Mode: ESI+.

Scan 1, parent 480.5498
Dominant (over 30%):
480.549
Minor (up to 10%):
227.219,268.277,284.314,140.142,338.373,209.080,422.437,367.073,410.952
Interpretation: Best ion formula, uncertain: C33H70N+. Elutes at 653 s.

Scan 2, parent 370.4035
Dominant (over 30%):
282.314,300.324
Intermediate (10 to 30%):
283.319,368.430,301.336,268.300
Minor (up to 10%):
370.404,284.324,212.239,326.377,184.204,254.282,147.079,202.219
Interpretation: Best ion formula, uncertain: C24H52NO+. A better scan would help confirm this. Elutes at 680 s.

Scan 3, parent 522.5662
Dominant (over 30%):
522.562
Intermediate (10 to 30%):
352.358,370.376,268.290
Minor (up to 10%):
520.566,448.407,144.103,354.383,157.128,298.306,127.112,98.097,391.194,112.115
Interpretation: Small ions: 144.103 C7H14NO2+, 98.097 C6H12N+. Elutes at 638 s.

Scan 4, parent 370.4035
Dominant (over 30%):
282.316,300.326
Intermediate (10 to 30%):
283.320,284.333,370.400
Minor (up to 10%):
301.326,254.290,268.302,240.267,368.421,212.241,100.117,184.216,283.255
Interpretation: Best ion formula, uncertain: C24H52NO+. A better scan would help confirm this. (p = 0.82). Elutes at 681 s.
Annotated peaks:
- 268.302 C18H38N+
- 282.316 C19H40N+ (C5H12O lost)
- 284.333 C19H42N+ (C5H10O lost)
- 300.326 C19H42NO+ (C5H10 lost)

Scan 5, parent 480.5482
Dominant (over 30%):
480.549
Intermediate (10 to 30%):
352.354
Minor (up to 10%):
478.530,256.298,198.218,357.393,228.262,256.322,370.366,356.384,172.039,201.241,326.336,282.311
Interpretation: Best ion formula, uncertain: C33H70N+. A better scan would help confirm this. Elutes at 670 s.

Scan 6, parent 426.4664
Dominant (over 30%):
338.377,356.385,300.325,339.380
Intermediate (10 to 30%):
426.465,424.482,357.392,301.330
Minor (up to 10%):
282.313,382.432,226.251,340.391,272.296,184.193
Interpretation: Best ion formula, uncertain: C28H60NO+. A better scan would help confirm this. Elutes at 697 s.

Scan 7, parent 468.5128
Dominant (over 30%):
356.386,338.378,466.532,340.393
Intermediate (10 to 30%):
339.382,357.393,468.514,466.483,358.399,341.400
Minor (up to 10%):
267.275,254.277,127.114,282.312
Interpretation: Best ion formula, uncertain: C31H66NO+. Elutes at 622 s.

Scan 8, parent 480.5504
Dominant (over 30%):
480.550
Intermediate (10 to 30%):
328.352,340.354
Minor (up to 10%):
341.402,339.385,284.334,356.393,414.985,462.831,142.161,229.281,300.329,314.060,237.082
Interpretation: Best ion formula, uncertain: C33H70N+. A better scan would help confirm this. Elutes at 706 s.

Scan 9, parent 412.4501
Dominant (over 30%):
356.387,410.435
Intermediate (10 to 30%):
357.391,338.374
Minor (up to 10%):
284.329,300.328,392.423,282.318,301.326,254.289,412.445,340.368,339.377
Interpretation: Best ion formula, uncertain: C27H58NO+. A better scan would help confirm this. Elutes at 644 s.

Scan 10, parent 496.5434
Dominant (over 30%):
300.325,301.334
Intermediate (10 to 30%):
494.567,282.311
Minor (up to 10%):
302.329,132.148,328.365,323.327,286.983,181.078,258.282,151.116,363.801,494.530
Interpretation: Ion formula C33H70NO+; adduct and structure open. A better scan would help confirm this. Elutes at 703 s.

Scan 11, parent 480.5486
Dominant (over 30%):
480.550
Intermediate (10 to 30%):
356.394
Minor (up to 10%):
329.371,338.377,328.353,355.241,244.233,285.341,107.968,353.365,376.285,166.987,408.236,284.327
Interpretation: Best ion formula, uncertain: C33H70N+. A better scan would help confirm this. Elutes at 712 s.

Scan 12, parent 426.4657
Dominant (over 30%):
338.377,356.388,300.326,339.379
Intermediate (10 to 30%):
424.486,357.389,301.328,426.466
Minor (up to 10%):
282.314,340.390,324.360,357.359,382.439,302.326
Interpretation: Best ion formula, uncertain: C28H60NO+. A better scan would help confirm this. (p = 0.82). Elutes at 699 s.
Annotated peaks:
- 300.326 C19H42NO+
- 338.377 C23H48N+ (C5H12O lost)
- 356.388 C23H50NO+ (C5H10 lost)
- 426.466 precursor

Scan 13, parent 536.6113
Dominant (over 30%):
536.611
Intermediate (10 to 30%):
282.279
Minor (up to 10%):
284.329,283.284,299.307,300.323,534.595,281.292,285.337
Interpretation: Best ion formula, uncertain: C37H78N+. Elutes at 628 s.

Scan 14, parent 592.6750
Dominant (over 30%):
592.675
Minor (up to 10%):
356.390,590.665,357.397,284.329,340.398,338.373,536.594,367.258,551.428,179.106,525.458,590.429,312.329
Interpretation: Ion formula C41H86N+; adduct and structure open. A better scan would help confirm this. Elutes at 631 s.

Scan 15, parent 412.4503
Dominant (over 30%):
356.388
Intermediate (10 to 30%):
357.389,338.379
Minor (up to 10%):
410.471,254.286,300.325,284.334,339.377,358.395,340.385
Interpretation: Best ion formula, uncertain: C27H58NO+. (p = 0.66). Elutes at 648 s.
Annotated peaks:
- 254.286 C17H36N+
- 284.334 C19H42N+
- 300.325 C19H42NO+
- 338.379 C23H48N+ (C4H10O lost)
- 356.388 C23H50NO+ (C4H8 lost)

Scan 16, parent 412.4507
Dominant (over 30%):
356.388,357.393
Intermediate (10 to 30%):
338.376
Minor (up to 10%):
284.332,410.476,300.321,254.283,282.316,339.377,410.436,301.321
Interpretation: Best ion formula, uncertain: C27H58NO+. A better scan would help confirm this. (p = 0.84). Elutes at 647 s.
Annotated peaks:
- 284.332 C19H42N+
- 356.388 C23H50NO+ (C4H8 lost)

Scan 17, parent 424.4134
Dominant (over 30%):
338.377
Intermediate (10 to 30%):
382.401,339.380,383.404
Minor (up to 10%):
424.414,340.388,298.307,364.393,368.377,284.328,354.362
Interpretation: Best ion formula, uncertain: C27H54NO2+. A better scan would help confirm this. Elutes at 621 s.

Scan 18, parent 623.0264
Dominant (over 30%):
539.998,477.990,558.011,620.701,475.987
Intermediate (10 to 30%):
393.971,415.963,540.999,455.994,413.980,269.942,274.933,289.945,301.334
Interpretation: Reads as inorganic or metal-containing ion. A better scan would help confirm this. (p = 0.77). Elutes at 693 s.

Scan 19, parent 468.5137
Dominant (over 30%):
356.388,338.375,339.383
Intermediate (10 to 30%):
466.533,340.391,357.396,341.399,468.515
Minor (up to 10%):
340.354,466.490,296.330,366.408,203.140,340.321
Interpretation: Best ion formula, uncertain: C31H66NO+. Elutes at 625 s.

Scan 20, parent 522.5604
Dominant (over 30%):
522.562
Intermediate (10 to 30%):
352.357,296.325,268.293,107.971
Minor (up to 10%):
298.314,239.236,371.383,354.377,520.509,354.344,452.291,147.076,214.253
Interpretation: Best ion formula, uncertain: C35H72NO+. A better scan would help confirm this. Elutes at 639 s.

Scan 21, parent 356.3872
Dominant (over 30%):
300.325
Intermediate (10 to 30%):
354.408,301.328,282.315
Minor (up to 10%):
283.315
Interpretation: Best ion formula, uncertain: C23H50NO+. May be an in-source fragment. Elutes at 660 s.

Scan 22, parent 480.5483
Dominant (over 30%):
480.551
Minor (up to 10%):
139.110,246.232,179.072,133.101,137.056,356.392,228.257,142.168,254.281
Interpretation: Best ion formula, uncertain: C33H70N+. A better scan would help confirm this. Elutes at 669 s.

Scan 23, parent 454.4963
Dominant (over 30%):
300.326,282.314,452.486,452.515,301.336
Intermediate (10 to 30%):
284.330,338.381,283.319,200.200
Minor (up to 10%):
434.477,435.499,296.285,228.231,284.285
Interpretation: Best ion formula, uncertain: C30H64NO+. A better scan would help confirm this. Elutes at 634 s.

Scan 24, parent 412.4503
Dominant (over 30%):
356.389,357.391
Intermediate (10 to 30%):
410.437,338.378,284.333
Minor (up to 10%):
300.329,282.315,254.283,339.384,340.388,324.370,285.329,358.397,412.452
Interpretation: Best ion formula, uncertain: C27H58NO+. (p = 0.66). Elutes at 641 s.
Annotated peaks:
- 282.315 C19H40N+
- 284.333 C19H42N+
- 300.329 C19H42NO+
- 338.378 C23H48N+ (C4H10O lost)
- 356.389 C23H50NO+ (C4H8 lost)
- 412.452 precursor

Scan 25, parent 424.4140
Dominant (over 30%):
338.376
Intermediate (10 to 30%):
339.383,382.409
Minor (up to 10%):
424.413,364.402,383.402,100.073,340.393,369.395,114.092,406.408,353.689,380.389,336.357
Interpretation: Ion formula C27H54NO2+; adduct and structure open. A better scan would help confirm this. Elutes at 618 s.

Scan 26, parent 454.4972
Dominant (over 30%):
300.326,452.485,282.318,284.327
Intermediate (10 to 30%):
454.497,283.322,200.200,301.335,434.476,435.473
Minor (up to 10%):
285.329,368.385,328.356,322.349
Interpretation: Best ion formula, uncertain: C30H64NO+. A better scan would help confirm this. Elutes at 636 s.

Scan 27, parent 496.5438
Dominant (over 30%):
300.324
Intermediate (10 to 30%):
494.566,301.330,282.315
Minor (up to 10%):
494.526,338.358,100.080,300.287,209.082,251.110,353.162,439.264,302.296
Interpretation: Ion formula C33H70NO+; adduct and structure open. A better scan would help confirm this. Elutes at 704 s.

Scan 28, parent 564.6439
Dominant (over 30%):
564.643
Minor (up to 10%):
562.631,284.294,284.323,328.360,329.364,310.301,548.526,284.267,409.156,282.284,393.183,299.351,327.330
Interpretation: Best ion formula, uncertain: C39H82N+. Elutes at 663 s.

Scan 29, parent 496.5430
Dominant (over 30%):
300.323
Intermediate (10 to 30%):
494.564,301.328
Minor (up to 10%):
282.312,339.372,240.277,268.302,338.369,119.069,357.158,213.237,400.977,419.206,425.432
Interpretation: Ion formula C33H70NO+; adduct and structure open. A better scan would help confirm this. Some main peaks are unassigned, so the spectrum may be mixed. Elutes at 673 s.

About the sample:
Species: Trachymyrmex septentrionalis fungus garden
Acquired on: maXis
Study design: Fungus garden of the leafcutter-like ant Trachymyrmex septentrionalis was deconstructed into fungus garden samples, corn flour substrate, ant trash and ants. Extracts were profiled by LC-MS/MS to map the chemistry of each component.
Material: fungus garden
Method: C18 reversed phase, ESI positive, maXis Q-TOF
Extract: dichloromethane:methanol 2:1
Study: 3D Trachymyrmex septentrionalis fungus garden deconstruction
